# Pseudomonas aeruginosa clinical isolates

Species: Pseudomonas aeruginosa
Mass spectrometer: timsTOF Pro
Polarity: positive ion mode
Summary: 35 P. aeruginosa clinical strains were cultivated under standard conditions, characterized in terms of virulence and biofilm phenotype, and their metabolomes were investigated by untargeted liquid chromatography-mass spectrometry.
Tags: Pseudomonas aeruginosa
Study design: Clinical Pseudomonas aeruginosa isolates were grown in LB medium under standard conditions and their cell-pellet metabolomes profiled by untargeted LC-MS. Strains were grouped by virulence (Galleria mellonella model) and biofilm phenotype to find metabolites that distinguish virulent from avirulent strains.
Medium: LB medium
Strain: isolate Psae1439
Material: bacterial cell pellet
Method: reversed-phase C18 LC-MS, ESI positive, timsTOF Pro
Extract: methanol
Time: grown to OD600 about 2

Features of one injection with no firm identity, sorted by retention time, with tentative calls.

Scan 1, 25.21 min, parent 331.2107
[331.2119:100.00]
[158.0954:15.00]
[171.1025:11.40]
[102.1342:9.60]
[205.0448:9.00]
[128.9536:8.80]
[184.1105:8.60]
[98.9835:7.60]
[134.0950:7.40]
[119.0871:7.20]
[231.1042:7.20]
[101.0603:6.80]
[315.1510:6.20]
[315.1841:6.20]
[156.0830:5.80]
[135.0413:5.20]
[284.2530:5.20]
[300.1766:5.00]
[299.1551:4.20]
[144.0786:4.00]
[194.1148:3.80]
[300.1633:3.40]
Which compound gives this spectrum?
Low-mass fragments fit 171.1025 C9H15O3+, 101.0603 C5H9O2+. No formula scored well. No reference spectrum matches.

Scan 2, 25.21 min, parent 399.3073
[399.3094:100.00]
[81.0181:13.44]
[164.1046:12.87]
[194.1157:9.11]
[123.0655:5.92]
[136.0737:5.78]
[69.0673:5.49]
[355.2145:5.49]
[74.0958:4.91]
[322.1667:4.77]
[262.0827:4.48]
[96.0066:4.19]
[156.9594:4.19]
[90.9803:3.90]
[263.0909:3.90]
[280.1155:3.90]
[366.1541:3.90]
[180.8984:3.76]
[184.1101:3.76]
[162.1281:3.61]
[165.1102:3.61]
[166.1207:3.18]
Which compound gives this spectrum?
Low-mass fragments fit 162.1281 C11H16N+, 74.0958 C4H12N+. No formula scored well. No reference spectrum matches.

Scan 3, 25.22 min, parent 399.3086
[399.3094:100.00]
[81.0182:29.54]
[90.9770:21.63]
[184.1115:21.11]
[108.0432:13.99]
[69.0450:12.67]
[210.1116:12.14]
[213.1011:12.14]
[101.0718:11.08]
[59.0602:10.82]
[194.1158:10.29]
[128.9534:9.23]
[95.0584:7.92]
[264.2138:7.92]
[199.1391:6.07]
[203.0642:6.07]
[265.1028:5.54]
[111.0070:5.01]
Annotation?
Low-mass fragments fit 111.0070 C5H3O3+, 101.0718 C4H9N2O+, 69.0450 C3H5N2+, 59.0602 C2H7N2+. No formula scored well. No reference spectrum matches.

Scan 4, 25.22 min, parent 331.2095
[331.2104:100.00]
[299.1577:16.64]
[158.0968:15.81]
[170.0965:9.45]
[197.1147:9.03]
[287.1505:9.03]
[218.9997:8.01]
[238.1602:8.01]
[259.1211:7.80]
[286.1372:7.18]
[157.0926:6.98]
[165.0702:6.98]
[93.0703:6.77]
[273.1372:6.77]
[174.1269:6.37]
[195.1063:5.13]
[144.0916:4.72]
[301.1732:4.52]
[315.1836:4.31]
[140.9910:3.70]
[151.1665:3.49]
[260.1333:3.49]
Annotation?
Low-mass fragments fit 93.0703 C7H9+. No formula scored well. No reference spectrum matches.

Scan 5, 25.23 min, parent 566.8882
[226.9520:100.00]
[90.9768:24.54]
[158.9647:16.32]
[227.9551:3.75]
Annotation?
Likely inorganic or metal-containing ion.

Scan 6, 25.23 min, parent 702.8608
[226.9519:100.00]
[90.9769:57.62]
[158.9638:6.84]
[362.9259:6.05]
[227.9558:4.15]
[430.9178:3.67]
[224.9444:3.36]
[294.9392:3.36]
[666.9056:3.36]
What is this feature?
Probably not a sample metabolite as such: salt cluster ion, C7H14O21P2Na9+. This scan alone may not settle the call.

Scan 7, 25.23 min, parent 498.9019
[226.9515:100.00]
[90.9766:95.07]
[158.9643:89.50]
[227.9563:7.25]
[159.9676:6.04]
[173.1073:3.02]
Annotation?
Probably not a sample metabolite as such: salt cluster ion, C7H3O10F6Na6+.

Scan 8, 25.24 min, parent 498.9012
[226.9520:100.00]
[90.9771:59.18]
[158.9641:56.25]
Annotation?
Probably not a sample metabolite as such: salt cluster ion, C7H3O10F6Na6+.

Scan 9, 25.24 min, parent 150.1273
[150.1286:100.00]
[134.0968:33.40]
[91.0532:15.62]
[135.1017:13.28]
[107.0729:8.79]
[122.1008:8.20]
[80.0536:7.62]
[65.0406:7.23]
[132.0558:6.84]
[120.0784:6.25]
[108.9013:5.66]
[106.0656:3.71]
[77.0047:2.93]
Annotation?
Neutral losses: C3H9N to 91.0532. The ion is C10H16N+. This scan alone may not settle the call.

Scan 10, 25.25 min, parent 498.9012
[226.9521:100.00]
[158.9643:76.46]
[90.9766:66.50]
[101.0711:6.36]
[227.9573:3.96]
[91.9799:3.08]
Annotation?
Probably not a sample metabolite as such: salt cluster ion, C7H3O10F6Na6+.

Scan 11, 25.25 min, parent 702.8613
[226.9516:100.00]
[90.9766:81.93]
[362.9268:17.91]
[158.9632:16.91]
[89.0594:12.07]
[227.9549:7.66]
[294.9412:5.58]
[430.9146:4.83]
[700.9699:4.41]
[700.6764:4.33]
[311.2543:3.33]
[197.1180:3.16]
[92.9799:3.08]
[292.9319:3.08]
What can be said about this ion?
Probably not a sample metabolite as such: salt cluster ion, C7H14O21P2Na9+. This scan alone may not settle the call.

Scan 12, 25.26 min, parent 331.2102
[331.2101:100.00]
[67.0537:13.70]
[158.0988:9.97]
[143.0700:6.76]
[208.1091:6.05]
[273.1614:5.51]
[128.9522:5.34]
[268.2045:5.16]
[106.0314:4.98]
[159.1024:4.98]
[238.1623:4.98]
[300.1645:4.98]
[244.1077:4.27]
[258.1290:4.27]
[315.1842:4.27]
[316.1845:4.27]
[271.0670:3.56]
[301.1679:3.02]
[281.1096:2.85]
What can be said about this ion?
Low-mass fragments fit 67.0537 C5H7+. No formula scored well. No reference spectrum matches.

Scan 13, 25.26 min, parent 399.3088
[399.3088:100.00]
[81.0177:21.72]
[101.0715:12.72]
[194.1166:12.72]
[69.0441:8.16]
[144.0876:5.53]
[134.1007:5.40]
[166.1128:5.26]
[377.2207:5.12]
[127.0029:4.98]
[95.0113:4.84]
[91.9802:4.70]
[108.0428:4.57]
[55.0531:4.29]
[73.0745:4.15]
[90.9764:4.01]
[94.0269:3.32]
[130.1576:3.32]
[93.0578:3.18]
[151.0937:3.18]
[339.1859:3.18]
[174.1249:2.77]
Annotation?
Low-mass fragments fit 127.0029 C5H3O4+, 101.0715 C4H9N2O+, 69.0441 C3H5N2+. No formula scored well. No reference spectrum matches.

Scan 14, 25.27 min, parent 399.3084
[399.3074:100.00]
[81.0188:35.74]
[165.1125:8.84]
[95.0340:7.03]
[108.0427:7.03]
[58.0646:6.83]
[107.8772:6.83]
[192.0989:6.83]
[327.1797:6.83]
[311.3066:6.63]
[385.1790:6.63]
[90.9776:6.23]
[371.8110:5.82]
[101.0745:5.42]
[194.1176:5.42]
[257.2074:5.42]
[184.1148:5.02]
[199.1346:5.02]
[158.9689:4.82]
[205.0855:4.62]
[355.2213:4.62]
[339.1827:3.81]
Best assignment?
Low-mass fragments fit 58.0646 C3H8N+. No formula scored well. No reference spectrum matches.

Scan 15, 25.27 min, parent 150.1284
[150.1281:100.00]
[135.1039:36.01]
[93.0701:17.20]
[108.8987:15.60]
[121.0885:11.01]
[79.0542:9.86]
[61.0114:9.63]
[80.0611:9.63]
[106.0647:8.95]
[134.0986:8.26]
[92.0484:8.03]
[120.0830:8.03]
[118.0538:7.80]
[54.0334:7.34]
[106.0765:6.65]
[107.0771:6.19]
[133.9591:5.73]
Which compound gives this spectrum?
The ion is C10H16N+. This scan alone may not settle the call.

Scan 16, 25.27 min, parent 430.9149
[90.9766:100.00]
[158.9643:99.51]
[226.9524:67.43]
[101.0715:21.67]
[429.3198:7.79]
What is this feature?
Probably not a sample metabolite as such: salt cluster ion, C6H6O12Na7+.

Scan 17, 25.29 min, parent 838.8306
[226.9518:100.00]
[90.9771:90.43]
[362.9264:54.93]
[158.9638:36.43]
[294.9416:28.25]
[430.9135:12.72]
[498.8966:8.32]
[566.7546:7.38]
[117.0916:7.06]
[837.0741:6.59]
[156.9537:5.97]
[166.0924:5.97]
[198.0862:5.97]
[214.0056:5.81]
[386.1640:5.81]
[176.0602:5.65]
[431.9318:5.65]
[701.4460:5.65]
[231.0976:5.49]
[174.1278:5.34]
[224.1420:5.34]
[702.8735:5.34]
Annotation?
Low-mass fragments fit 174.1278 C12H16N+, 117.0916 C6H13O2+. No formula scored well. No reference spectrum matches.

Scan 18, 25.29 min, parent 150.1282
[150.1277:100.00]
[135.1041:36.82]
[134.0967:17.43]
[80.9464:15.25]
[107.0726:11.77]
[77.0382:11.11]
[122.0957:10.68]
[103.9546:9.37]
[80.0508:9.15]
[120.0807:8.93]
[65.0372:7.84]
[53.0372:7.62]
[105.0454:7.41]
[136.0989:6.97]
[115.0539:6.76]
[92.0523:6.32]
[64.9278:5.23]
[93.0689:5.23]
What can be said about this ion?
Best ion formula, uncertain: C10H16N+.

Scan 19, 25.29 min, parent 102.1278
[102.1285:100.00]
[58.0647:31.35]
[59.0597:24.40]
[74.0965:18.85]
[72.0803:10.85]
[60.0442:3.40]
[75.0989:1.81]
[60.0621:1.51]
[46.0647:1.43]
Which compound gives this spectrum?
Neutral losses: C2H4 to 74.0965. Likely Triethylamine, CCN(CC)CC (C6H15N, [M+H]+).
Chance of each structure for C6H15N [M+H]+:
0.74 Triethylamine, CCN(CC)CC
0.26 other

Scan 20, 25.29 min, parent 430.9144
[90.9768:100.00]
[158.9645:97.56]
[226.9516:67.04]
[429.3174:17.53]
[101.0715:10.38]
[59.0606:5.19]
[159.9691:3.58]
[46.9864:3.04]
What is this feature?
Probably not a sample metabolite as such: salt cluster ion, C6H6O12Na7+.

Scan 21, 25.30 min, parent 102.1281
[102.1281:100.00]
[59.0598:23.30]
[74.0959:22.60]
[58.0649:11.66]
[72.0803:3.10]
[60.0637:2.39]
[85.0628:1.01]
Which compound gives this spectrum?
Neutral losses: C2H4 to 74.0959. The ion is C6H16N+. Class: Organonitrogen compounds.

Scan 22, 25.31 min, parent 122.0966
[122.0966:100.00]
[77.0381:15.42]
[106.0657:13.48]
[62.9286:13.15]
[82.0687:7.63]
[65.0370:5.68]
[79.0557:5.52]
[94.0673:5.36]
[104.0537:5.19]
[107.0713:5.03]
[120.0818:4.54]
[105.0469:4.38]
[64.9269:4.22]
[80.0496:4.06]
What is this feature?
Neutral losses: C3H6 to 80.0496, C2H7N to 77.0381. The ion is C8H12N+. This scan alone may not settle the call.
